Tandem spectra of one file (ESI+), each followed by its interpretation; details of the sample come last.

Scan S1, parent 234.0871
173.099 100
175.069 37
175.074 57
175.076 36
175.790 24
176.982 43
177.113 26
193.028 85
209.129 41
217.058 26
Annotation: Losses from the precursor: NH3 to 217.058. Elutes at 7.2 min.

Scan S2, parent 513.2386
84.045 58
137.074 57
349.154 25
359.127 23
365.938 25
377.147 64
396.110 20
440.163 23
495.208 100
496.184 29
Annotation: Small ions: 84.045 C4H6NO+. Possible markers: 84.045 (glutamate or glutamine fragment). Elutes at 6.7 min.

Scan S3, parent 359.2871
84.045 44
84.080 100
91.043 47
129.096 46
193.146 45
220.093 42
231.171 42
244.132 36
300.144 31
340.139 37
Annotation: Small ions: 84.080 C5H10N+, 84.045 C4H6NO+. Possible markers: 84.080 (lysine or pipecolate immonium), 84.045 (glutamate or glutamine fragment). Elutes at 5.8 min.

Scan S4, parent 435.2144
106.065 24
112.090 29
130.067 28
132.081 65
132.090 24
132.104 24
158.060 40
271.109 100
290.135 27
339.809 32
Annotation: No confident match or formula. Elutes at 6.7 min.

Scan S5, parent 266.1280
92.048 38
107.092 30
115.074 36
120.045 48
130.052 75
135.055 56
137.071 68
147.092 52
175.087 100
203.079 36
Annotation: Unknown. Elutes at 8.2 min.

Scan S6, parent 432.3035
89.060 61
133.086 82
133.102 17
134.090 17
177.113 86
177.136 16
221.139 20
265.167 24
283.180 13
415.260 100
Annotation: Small ions: 89.060 C4H9O2+. Possible markers: 89.060 (polyethylene glycol unit). Elutes at 7.4 min.

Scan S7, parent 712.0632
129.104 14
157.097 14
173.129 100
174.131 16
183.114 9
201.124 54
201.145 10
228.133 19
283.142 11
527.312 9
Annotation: Unassigned. Elutes at 6.7 min.

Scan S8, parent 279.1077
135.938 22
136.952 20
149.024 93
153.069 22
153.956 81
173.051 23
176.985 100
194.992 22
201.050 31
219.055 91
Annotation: No confident match or formula. Elutes at 8.6 min.

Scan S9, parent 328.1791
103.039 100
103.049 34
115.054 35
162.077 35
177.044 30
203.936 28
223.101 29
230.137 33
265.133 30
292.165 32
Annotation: Small ions: 103.049 C3H7N2O2+. Elutes at 6.8 min.

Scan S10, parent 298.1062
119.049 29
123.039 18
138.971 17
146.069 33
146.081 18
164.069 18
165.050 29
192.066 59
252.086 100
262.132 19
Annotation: Formula candidates: C12H16N3O6+ (70% of fragment height). Elutes at 2.9 min.

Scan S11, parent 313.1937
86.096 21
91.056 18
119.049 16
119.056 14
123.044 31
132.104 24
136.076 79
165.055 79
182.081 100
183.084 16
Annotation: Small ions: 132.104 C6H14NO2+, 86.096 C5H12N+. Possible markers: 86.096 (leucine or isoleucine immonium). Elutes at 2.4 min.

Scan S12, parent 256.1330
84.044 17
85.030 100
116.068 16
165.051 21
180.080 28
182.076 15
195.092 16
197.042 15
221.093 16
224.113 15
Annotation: Losses from the precursor: H2O + NH3 to 221.093. Small ions: 85.030 C4H5O2+. Elutes at 5.5 min.

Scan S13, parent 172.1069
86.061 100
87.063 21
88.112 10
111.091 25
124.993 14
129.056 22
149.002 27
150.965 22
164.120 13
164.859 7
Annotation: Small ions: 88.112 C5H14N+, 86.061 C4H8NO+. Elutes at 2.6 min.

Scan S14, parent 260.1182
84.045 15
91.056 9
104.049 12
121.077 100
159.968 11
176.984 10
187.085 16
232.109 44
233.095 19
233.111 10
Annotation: Small ions: 84.045 C4H6NO+. Possible markers: 84.045 (glutamate or glutamine fragment). Elutes at 5.7 min.

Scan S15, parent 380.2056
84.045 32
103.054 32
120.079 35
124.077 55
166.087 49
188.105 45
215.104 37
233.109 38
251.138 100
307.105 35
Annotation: Small ions: 84.045 C4H6NO+. Possible markers: 84.045 (glutamate or glutamine fragment). Elutes at 7.1 min.
